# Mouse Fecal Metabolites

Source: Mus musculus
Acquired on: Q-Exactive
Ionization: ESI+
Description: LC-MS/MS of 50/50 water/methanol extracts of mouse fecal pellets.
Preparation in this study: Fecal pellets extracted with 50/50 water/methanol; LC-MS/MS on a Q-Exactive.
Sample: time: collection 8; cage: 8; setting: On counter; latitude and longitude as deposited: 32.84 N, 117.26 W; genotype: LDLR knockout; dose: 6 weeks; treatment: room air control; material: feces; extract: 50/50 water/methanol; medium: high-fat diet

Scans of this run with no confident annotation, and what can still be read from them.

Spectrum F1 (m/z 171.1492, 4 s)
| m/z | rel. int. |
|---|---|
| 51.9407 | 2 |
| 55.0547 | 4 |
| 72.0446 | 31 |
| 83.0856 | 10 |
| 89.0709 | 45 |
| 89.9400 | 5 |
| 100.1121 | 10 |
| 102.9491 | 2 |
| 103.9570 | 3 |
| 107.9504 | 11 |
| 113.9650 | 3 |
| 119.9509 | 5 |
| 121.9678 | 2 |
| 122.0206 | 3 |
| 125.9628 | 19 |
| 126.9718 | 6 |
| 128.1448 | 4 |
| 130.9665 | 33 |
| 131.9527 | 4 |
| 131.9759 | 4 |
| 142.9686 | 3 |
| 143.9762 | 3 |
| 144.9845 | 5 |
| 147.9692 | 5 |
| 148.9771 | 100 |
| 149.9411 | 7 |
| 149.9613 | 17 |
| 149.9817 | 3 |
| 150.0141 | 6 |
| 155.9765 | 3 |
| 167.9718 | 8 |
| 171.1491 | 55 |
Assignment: Tentative composition C9H19N2O+. Much of the strong signal is not assigned to this ion.

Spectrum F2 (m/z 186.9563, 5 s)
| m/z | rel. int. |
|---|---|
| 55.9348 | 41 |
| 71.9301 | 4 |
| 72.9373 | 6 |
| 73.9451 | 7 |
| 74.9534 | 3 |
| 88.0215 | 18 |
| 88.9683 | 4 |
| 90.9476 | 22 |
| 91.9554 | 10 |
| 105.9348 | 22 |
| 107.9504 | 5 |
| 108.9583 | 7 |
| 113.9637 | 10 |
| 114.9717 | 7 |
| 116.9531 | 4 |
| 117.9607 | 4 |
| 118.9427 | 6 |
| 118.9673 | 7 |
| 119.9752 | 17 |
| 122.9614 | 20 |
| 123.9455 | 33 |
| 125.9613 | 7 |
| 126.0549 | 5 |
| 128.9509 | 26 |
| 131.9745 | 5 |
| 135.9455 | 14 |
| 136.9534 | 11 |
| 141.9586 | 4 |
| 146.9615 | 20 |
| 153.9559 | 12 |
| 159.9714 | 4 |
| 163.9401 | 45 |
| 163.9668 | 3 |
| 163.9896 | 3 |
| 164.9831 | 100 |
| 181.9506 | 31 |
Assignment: Likely inorganic or metal-containing ion. Confidence 0.80.

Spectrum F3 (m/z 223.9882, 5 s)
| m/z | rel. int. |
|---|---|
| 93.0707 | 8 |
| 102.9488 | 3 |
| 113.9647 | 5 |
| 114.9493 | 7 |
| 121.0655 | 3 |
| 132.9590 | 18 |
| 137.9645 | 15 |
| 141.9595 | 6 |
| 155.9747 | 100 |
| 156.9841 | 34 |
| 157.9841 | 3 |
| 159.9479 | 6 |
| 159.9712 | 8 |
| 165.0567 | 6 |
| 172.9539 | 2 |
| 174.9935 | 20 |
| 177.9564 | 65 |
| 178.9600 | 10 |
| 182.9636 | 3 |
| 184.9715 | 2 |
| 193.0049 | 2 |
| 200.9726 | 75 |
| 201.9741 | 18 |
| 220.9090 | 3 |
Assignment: Likely inorganic or metal-containing ion. Confidence 0.80.

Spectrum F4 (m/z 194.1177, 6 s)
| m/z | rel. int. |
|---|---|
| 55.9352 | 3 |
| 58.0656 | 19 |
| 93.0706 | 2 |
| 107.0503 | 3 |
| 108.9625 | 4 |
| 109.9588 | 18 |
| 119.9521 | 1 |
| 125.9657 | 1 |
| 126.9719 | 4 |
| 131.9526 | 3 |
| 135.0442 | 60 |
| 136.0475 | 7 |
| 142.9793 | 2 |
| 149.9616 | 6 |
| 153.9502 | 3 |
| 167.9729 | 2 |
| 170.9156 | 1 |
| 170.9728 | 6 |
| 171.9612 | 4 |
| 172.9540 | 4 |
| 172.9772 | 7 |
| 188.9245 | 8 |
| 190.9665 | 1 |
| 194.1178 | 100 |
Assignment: Tentative composition C11H16NO2+. Confidence 0.88.
Candidates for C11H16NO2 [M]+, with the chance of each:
(4-carboxyphenyl)methyl-trimethylazanium, C[N+](C)(C)Cc1ccc(C(=O)O)cc1 26%
(3-carboxyphenyl)methyl-trimethylazanium, C[N+](C)(C)Cc1cccc(C(=O)O)c1 3%
other 71%
Peak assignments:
58.0656 C3H8N+
135.0442 C8H7O2+ (loss of C3H9N)
194.1178 C11H16NO2+ precursor

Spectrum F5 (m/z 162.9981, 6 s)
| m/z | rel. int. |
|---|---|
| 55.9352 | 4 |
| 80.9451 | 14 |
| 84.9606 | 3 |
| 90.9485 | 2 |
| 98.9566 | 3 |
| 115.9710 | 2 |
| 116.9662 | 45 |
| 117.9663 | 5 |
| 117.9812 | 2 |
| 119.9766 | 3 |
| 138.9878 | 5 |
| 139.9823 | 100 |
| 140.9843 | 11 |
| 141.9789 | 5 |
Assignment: Likely inorganic or metal-containing ion. Confidence 0.80.

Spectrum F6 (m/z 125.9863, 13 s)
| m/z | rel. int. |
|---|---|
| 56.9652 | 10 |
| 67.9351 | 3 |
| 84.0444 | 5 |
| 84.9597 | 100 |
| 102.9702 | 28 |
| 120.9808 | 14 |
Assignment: Likely calcium adduct ion: CaC3H4NO2+. Confidence 0.65.

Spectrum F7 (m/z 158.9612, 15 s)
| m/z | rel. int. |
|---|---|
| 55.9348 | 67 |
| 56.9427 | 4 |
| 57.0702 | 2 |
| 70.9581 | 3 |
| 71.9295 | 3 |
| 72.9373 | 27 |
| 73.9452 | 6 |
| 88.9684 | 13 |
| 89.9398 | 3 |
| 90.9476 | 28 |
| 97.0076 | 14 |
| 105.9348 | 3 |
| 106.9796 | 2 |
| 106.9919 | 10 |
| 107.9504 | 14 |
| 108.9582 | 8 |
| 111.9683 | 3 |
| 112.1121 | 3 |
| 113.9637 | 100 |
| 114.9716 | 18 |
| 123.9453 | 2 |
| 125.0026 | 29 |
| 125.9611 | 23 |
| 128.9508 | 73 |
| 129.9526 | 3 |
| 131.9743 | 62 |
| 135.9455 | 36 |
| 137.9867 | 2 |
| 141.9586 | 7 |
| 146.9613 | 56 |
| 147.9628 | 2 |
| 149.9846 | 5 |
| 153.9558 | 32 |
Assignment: Likely inorganic or metal-containing ion. Confidence 0.80.

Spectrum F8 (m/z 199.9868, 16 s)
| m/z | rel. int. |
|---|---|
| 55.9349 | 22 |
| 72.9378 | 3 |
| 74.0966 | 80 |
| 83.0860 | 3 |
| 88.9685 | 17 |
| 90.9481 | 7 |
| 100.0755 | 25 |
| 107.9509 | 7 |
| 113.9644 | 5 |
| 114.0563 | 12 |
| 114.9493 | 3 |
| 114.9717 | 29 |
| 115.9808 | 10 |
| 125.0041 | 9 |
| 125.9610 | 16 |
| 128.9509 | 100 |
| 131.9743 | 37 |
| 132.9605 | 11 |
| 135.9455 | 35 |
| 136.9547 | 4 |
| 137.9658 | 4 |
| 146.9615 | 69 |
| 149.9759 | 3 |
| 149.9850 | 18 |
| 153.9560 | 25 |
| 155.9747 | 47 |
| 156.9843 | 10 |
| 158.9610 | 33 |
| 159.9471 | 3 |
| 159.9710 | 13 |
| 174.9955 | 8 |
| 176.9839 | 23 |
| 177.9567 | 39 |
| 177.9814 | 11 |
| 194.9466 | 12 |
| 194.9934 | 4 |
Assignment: Likely inorganic or metal-containing ion. Confidence 0.80.

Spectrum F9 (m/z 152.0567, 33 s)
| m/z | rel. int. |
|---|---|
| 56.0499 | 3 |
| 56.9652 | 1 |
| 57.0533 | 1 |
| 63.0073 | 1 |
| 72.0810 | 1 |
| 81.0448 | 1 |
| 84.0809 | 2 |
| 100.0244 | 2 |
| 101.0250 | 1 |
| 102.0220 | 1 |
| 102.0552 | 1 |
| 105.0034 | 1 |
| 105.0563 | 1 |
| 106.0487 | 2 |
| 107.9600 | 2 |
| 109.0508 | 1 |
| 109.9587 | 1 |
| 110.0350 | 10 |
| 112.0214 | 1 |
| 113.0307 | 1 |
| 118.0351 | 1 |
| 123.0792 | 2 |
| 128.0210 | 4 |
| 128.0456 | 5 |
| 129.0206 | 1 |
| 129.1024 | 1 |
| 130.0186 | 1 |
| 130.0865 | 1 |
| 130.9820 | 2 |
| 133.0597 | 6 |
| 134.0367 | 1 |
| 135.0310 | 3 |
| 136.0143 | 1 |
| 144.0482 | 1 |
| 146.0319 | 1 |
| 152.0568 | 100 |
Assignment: Composition C5H6N5O+; not identified further.

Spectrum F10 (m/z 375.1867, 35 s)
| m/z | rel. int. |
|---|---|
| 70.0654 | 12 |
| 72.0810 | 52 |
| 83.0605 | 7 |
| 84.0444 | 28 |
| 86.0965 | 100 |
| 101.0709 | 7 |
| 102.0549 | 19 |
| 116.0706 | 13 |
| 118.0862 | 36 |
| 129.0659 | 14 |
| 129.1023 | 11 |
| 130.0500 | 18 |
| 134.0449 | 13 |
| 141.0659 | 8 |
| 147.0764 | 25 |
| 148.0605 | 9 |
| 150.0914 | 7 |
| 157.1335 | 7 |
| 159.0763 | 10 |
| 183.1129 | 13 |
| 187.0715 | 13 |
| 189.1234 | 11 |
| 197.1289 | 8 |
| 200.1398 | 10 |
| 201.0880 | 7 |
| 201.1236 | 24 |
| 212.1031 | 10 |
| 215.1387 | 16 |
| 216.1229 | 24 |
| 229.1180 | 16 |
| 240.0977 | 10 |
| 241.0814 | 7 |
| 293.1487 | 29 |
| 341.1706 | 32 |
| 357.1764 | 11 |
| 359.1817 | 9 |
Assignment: Tentative composition C15H27N4O7+. Confidence 0.52.
Peak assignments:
70.0654 C4H8N+
72.0810 C4H10N+
83.0605 C4H7N2+
84.0444 C4H6NO+
86.0965 C5H12N+
101.0709 C4H9N2O+
102.0549 C4H8NO2+
116.0706 C5H10NO2+
118.0862 C5H12NO2+
129.0659 C5H9N2O2+
129.1023 C6H13N2O+
130.0500 C5H8NO3+
134.0449 C4H8NO4+
141.0659 C6H9N2O2+
147.0764 C5H11N2O3+
148.0605 C5H10NO4+
150.0914 C9H12NO+
157.1335 C8H17N2O+
159.0763 C6H11N2O3+
183.1129 C9H15N2O2+
187.0715 C7H11N2O4+
189.1234 C8H17N2O3+
197.1289 C10H17N2O2+
200.1398 C9H18N3O2+
201.0880 C8H13N2O4+
201.1236 C9H17N2O3+
212.1031 C9H14N3O3+
215.1387 C10H19N2O3+
216.1229 C10H18NO4+
229.1180 C10H17N2O4+
240.0977 C10H14N3O4+
241.0814 C10H13N2O5+
357.1764 C15H25N4O6+ (loss of H2O)

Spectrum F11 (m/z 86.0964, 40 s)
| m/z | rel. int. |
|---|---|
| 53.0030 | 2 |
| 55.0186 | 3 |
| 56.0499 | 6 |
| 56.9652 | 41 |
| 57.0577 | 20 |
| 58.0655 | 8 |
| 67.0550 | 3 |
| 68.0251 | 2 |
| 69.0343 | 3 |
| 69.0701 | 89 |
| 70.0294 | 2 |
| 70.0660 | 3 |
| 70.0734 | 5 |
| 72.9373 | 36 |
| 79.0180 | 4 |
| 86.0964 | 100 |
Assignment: Likely formula C5H11N ([M+H]+, ion C5H12N+). Confidence 0.75.
Candidates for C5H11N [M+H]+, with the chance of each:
Piperidine, C1CCNCC1 8%
pentan-2-imine, CCCC(C)=N 7%
other 85%
Peak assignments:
56.0499 C3H6N+ (loss of C2H6)
58.0655 C3H8N+ (loss of C2H4)
69.0701 C5H9+ (loss of NH3)
86.0964 C5H12N+ precursor

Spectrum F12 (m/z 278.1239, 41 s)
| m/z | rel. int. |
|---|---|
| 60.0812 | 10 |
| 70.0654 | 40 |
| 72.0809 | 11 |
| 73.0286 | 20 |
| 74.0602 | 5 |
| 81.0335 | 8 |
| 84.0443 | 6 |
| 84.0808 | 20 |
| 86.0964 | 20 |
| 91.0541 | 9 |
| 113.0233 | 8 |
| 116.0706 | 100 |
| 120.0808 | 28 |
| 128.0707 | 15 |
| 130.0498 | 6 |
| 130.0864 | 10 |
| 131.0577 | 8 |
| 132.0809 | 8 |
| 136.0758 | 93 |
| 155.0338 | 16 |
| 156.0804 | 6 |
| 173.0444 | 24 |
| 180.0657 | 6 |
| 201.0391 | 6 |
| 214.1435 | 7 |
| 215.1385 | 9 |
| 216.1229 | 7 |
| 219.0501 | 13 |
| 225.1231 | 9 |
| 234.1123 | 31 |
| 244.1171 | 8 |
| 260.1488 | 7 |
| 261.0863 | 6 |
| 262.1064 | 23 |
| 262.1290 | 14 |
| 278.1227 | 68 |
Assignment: Tentative composition C11H20NO7+. Confidence 0.86.
Peak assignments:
60.0812 C3H10N+
70.0654 C4H8N+
72.0809 C4H10N+
73.0286 C3H5O2+
74.0602 C3H8NO+
81.0335 C5H5O+
84.0443 C4H6NO+
84.0808 C5H10N+
86.0964 C5H12N+
91.0541 C7H7+
113.0233 C5H5O3+
116.0706 C5H10NO2+
120.0808 C8H10N+
128.0707 C6H10NO2+
130.0498 C5H8NO3+
130.0864 C6H12NO2+
132.0809 C9H10N+
136.0758 C8H10NO+
173.0444 C7H9O5+
180.0657 C9H10NO3+ (loss of C2H10O4)
201.0391 C8H9O6+ (loss of C3H11NO)
216.1229 C10H18NO4+ (loss of CH2O3)
219.0501 C8H11O7+ (loss of C3H9N)
278.1227 C11H20NO7+ precursor

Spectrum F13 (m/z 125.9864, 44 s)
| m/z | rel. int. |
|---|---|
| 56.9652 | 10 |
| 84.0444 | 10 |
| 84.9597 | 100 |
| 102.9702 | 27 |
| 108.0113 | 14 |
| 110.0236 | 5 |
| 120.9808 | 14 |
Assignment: Likely calcium adduct ion: CaC3H4NO2+. Confidence 0.65.

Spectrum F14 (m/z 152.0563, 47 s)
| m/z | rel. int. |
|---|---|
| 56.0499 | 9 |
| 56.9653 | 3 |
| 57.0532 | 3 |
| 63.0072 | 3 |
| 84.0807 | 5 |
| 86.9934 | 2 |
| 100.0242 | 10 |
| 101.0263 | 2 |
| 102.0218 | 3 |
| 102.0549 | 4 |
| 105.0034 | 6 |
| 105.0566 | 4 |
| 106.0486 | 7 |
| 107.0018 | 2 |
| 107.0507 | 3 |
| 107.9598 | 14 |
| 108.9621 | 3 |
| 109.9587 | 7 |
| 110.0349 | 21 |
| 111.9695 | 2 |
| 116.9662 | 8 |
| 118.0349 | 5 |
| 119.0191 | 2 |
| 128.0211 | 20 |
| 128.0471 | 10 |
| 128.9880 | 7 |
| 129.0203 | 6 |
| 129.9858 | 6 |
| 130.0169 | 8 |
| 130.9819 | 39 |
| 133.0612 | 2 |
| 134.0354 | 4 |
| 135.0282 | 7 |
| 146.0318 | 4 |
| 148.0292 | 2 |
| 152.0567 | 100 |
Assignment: Composition C5H6N5O+; not identified further.

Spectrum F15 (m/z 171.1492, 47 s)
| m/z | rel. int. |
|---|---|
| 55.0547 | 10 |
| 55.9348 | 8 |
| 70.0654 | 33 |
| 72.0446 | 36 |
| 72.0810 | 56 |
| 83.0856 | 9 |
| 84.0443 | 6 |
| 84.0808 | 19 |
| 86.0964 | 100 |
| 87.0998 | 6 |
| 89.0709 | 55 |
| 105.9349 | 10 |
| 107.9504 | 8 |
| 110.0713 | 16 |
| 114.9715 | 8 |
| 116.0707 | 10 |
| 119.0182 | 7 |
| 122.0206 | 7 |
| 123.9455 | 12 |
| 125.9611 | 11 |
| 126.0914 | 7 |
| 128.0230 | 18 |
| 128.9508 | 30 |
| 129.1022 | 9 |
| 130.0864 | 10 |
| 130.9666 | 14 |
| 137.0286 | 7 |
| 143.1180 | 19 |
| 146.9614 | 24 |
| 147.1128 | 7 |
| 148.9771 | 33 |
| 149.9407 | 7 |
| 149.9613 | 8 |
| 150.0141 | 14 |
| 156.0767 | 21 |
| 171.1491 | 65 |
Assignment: Likely formula C9H18N2O ([M+H]+, ion C9H19N2O+). Confidence 0.80.
Candidates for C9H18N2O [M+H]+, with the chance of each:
CC(C)C(N)C(=O)N1CCCC1 9%
CCCN(CCC#N)CCCO (in silico) 4%
other 87%
Peak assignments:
55.0547 C4H7+
70.0654 C4H8N+
72.0446 C3H6NO+ (loss of C6H13N)
72.0810 C4H10N+ (loss of C5H9NO)
83.0856 C6H11+ (loss of C3H8N2O)
84.0443 C4H6NO+ (loss of C5H13N)
84.0808 C5H10N+ (loss of C4H9NO)
86.0964 C5H12N+ (loss of C4H7NO)
89.0709 C3H9N2O+ (loss of C6H10)
126.0914 C7H12NO+ (loss of C2H7N)
129.1022 C6H13N2O+ (loss of C3H6)
143.1180 C7H15N2O+ (loss of C2H4)
171.1491 C9H19N2O+ precursor

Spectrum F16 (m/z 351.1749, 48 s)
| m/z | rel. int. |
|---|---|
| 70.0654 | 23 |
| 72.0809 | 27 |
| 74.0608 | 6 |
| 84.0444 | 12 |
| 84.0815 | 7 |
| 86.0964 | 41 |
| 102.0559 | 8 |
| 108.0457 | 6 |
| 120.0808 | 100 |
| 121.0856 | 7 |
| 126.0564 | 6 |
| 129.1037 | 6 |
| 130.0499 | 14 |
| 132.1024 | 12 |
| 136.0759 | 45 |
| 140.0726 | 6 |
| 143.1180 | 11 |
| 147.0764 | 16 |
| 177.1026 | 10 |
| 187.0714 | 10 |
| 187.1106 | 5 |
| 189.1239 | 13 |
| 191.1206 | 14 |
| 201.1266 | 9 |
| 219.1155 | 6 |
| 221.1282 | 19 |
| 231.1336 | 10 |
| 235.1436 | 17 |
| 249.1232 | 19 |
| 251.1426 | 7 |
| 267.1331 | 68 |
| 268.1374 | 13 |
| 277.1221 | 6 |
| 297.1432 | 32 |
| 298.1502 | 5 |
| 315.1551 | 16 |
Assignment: Likely formula C14H26N2O8 ([M+H]+, ion C14H27N2O8+). Confidence 0.73.
Peak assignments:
70.0654 C4H8N+
72.0809 C4H10N+
74.0608 C3H8NO+
84.0444 C4H6NO+
84.0815 C5H10N+
86.0964 C5H12N+
102.0559 C4H8NO2+
120.0808 C8H10N+
130.0499 C5H8NO3+
132.1024 C6H14NO2+
136.0759 C8H10NO+
143.1180 C7H15N2O+
147.0764 C5H11N2O3+
177.1026 C10H13N2O+
187.0714 C7H11N2O4+
187.1106 C13H15O+
189.1239 C8H17N2O3+
221.1282 C12H17N2O2+
231.1336 C10H19N2O4+
235.1436 C13H19N2O2+
249.1232 C13H17N2O3+
267.1331 C13H19N2O4+ (loss of CH8O4)
297.1432 C14H21N2O5+ (loss of 3 H2O)
298.1502 C11H24NO8+ (loss of C3H3N)
315.1551 C14H23N2O6+ (loss of 2 H2O)
